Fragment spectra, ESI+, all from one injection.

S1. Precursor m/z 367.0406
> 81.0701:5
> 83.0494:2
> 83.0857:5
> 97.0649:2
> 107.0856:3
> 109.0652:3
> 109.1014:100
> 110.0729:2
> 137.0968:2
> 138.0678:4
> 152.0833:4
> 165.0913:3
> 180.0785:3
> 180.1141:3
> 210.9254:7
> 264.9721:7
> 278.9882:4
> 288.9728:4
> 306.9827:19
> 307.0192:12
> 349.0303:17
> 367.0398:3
Small ions: 109.1014 C8H13+, 81.0701 C6H9+. Formula: undetermined. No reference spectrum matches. Observed at 479 s.

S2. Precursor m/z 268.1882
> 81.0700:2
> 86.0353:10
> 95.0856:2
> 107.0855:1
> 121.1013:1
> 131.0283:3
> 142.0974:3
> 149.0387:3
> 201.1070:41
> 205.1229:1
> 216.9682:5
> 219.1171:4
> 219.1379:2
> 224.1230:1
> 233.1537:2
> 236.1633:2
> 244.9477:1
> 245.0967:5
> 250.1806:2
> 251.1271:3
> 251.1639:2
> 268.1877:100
Formula: undetermined. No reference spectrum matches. Observed at 460 s.

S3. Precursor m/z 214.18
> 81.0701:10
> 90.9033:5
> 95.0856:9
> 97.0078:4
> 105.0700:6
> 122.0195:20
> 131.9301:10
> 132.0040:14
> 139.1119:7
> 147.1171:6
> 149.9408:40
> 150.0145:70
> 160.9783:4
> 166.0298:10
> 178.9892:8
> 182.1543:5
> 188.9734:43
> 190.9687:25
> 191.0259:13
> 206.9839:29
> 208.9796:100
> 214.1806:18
Small ions: 139.1119 C9H15O+, 95.0856 C7H11+, 81.0701 C6H9+. Formula: undetermined. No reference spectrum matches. Observed at 461 s.

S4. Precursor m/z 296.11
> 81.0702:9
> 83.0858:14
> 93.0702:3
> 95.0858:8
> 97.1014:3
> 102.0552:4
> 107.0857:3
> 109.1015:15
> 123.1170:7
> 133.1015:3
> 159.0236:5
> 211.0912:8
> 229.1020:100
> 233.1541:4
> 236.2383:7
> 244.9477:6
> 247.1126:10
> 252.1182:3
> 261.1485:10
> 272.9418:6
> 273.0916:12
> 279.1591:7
Small ions: 109.1015 C8H13+, 95.0858 C7H11+, 83.0858 C6H11+, 81.0702 C6H9+. Formula: undetermined. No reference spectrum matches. Observed at 463 s.

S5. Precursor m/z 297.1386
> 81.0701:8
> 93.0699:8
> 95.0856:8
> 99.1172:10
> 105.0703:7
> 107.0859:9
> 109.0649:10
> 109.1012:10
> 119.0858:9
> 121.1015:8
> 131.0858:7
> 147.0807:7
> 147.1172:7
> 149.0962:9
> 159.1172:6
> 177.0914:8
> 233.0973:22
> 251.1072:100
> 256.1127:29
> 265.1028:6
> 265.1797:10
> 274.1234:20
Small ions: 159.1172 C12H15+, 147.1172 C11H15+, 131.0858 C10H11+, 121.1015 C9H13+, 119.0858 C9H11+, 107.0859 C8H11+, 105.0703 C8H9+, 99.1172 C7H15+, 95.0856 C7H11+, 93.0699 C7H9+, 81.0701 C6H9+. Formula: undetermined. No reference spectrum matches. Observed at 497 s.

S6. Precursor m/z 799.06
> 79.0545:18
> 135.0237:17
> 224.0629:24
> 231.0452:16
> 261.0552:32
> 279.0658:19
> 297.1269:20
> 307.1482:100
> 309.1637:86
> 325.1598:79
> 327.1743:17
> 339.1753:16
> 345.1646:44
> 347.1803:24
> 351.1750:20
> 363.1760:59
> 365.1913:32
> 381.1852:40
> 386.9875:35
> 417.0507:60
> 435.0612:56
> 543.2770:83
Small ions: 79.0545 C6H7+. Formula: undetermined. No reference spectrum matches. Observed at 489 s.

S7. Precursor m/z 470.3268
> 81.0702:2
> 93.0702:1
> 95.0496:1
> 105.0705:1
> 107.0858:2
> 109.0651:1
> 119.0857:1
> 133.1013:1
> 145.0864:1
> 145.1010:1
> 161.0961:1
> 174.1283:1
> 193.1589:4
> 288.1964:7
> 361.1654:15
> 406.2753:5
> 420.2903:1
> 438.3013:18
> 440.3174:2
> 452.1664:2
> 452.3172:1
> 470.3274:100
Small ions: 174.1283 C12H16N+, 145.1010 C11H13+, 145.0864 C7H13O3+, 119.0857 C9H11+, 109.0651 C7H9O+, 107.0858 C8H11+, 105.0705 C8H9+, 93.0702 C7H9+, 81.0702 C6H9+. Formula: undetermined. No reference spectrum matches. Observed at 517 s.

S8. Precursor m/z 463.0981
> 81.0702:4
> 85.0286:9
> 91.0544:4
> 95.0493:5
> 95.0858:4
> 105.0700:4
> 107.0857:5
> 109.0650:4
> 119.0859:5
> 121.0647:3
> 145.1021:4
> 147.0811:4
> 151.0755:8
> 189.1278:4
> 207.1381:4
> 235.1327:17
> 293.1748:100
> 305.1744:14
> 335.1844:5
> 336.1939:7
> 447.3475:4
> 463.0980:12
Small ions: 119.0859 C9H11+, 95.0493 C6H7O+, 85.0286 C4H5O2+. Formula: undetermined. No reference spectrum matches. Observed at 515 s.

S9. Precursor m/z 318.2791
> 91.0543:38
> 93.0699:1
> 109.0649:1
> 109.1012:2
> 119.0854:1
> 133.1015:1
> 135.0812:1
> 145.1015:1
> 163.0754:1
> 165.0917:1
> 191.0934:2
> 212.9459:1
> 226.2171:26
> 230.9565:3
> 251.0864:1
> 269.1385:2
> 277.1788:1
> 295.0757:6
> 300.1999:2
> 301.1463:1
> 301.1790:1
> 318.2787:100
Small ions: 109.1012 C8H13+, 91.0543 C7H7+. Commonly read as 91.0543 (benzyl or tropylium), though other structures fit. Formula: undetermined. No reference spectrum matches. Observed at 479 s.

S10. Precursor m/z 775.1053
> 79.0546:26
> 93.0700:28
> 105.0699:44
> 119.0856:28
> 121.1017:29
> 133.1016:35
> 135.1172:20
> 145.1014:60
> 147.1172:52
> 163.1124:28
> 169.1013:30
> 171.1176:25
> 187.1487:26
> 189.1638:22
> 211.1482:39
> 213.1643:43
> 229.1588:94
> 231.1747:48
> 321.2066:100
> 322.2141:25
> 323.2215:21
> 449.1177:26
Small ions: 171.1176 C13H15+, 169.1013 C13H13+, 163.1124 C11H15O+, 147.1172 C11H15+, 145.1014 C11H13+, 135.1172 C10H15+, 133.1016 C10H13+, 121.1017 C9H13+, 119.0856 C9H11+, 105.0699 C8H9+, 93.0700 C7H9+, 79.0546 C6H7+. Formula: undetermined. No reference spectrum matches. Observed at 482 s.

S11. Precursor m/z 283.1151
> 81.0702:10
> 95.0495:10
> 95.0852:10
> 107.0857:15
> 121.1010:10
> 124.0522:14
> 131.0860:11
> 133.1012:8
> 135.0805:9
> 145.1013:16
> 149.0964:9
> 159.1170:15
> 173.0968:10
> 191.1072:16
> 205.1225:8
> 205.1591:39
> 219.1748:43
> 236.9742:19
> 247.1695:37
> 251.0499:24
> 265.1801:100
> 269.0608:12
Small ions: 159.1170 C12H15+, 145.1013 C11H13+, 133.1012 C10H13+, 131.0860 C10H11+, 121.1010 C9H13+, 107.0857 C8H11+, 95.0852 C7H11+, 95.0495 C6H7O+, 81.0702 C6H9+. Formula: undetermined. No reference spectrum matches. Observed at 458 s.

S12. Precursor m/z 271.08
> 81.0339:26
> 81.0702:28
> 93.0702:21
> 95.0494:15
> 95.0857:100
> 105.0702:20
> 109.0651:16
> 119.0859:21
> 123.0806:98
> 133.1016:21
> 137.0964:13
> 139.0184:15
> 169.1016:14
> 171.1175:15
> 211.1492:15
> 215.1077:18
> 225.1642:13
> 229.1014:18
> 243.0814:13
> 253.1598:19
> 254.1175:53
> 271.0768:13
Small ions: 169.1016 C13H13+, 137.0964 C9H13O+, 133.1016 C10H13+, 123.0806 C8H11O+, 119.0859 C9H11+, 109.0651 C7H9O+, 105.0702 C8H9+, 95.0857 C7H11+, 95.0494 C6H7O+, 93.0702 C7H9+, 81.0702 C6H9+, 81.0339 C5H5O+. Formula: undetermined. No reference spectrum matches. Observed at 457 s.

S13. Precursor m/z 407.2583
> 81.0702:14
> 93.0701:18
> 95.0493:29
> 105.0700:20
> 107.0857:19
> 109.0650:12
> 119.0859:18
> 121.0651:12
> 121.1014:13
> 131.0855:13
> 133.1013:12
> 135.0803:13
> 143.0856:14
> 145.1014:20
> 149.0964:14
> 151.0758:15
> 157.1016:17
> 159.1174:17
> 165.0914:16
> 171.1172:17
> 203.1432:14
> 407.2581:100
Small ions: 171.1172 C13H15+, 159.1174 C12H15+, 157.1016 C12H13+, 149.0964 C10H13O+, 145.1014 C11H13+, 143.0856 C11H11+, 133.1013 C10H13+, 131.0855 C10H11+, 121.1014 C9H13+, 121.0651 C8H9O+, 119.0859 C9H11+, 109.0650 C7H9O+, 107.0857 C8H11+, 105.0700 C8H9+, 95.0493 C6H7O+, 93.0701 C7H9+, 81.0702 C6H9+. Formula: undetermined. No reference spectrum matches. Observed at 492 s.

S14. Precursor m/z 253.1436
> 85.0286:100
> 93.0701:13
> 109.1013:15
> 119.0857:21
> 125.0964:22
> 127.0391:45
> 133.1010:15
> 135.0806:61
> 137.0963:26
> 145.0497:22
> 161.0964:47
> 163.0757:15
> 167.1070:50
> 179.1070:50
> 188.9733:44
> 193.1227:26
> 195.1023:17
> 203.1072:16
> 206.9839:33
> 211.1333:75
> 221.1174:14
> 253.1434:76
Small ions: 137.0963 C9H13O+, 135.0806 C9H11O+, 133.1010 C10H13+, 127.0391 C6H7O3+, 125.0964 C8H13O+, 119.0857 C9H11+, 109.1013 C8H13+, 93.0701 C7H9+, 85.0286 C4H5O2+. Formula: undetermined. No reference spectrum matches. Observed at 499 s.

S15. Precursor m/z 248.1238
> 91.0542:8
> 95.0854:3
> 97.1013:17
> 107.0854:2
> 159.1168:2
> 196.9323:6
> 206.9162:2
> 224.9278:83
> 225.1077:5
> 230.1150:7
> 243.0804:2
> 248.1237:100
Small ions: 91.0542 C7H7+. Formula: undetermined. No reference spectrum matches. Observed at 496 s.

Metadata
Species named by the depositors: Pseudonitzschia
Mass spectrometer: Q-Exactive
Study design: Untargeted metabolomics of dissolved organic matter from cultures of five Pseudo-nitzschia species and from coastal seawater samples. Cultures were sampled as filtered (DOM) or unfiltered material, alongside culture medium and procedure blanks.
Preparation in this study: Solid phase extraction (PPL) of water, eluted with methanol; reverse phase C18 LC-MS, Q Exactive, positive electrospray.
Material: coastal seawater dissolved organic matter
Setting: coastal seawater site
Extract: unfiltered
Data set: Pseudonitzschia Metabolomes
Keywords: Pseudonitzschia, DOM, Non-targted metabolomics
